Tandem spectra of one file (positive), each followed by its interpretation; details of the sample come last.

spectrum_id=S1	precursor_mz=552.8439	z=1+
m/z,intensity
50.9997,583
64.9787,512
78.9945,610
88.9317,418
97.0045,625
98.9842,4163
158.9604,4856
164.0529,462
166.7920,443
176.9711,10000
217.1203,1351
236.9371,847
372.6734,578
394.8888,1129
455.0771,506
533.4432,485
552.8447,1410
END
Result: Reads as inorganic or metal-containing ion. Confidence 0.80. Retention 1220 s.

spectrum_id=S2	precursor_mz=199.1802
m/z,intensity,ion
55.0546,1702,C4H7+
57.9351,1002,
72.0444,953,C3H6NO+
74.0963,10000,C4H12N+
100.0756,1523,C5H10NO+
113.8575,669,
116.9716,766,
130.8666,587,
141.8933,730,
143.0882,687,
175.9843,763,
180.9429,701,
199.1803,2932,C11H23N2O+ precursor
END
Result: Best ion formula, uncertain: C11H23N2O+. This spectrum alone may not be enough to confirm it. Confidence 0.84. Retention 1231 s.
Structure candidates for C11H22N2O [M+H]+, most likely first: 3-cyclohexyl-1,1-diethylurea, CCN(CC)C(=O)NC1CCCCC1: 14%; something else: 86%

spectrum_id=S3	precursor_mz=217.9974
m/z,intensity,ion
50.9997,755,
64.9788,1375,
78.9941,912,
81.0059,262,
97.0047,822,CH6O3P+
98.9840,4631,
158.9605,5239,CH5O5P2+
176.9710,10000,CH7O6P2+
179.0808,304,
199.9869,309,
END
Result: Best ion formula, uncertain: C3H10NO6P2+. Confidence 0.68. Retention 1233 s.

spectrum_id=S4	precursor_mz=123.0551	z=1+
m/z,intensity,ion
53.0388,1067,C4H5+
80.0494,6631,C5H6N+
96.0440,2216,C5H6NO+
123.0552,10000,C6H7N2O+ precursor
END
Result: Likely Nicotinamide, NC(=O)c1cccnc1 (C6H6N2O, [M+H]+). Confidence 0.89. Retention 1240 s.
Structure candidates for C6H6N2O [M+H]+, most likely first: Nicotinamide, NC(=O)c1cccnc1: 89%; Isonicotinamide, NC(=O)c1ccncc1: 4%; something else: 7%

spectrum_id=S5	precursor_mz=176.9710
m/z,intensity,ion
50.9998,1041,
64.9788,1749,
66.9943,395,
78.9942,1198,
95.9970,314,
97.0049,1212,CH6O3P+
98.9840,6416,
116.9942,224,
158.9604,8169,CH5O5P2+
176.9709,10000,CH7O6P2+ precursor
END
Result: Likely Medronic acid, O=P(O)(O)CP(=O)(O)O (CH6O6P2, [M+H]+). Confidence 0.80. Retention 1240 s.
Structure candidates for CH6O6P2 [M+H]+, most likely first: Medronic acid, O=P(O)(O)CP(=O)(O)O: 80%; something else: 20%

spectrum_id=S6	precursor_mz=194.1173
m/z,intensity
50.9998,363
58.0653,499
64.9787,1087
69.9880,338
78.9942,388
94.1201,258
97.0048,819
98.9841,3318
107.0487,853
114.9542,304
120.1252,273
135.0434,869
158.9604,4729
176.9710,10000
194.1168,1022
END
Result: Best ion formula, uncertain: C11H16NO2+. This spectrum alone may not be enough to confirm it. Some main peaks are unassigned, so the spectrum may be mixed. Retention 1246 s.

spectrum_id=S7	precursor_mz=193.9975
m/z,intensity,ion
50.9998,646,
58.0653,685,
58.9007,325,
64.9789,781,
78.9943,638,
91.0191,334,
97.0046,705,CH6O3P+
98.9842,4238,
107.0491,1125,
135.0440,1370,
158.9605,5322,CH5O5P2+
176.9709,10000,CH7O6P2+
185.0566,357,
END
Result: Likely Medronic acid, O=P(O)(O)CP(=O)(O)O (CH6O6P2, [M+NH4]+). Class: Organic phosphonic acids and derivatives. Confidence 0.78. Retention 1247 s.
Structure candidates for CH6O6P2 [M+NH4]+, most likely first: Medronic acid, O=P(O)(O)CP(=O)(O)O: 78%; something else: 22%

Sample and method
Mass spectrometer: Q Exactive
Method: positive mode, MS2
Run type: pooled QC
Title: "BeerOmics" Cold Spring Harbor metabolomics course
Accession: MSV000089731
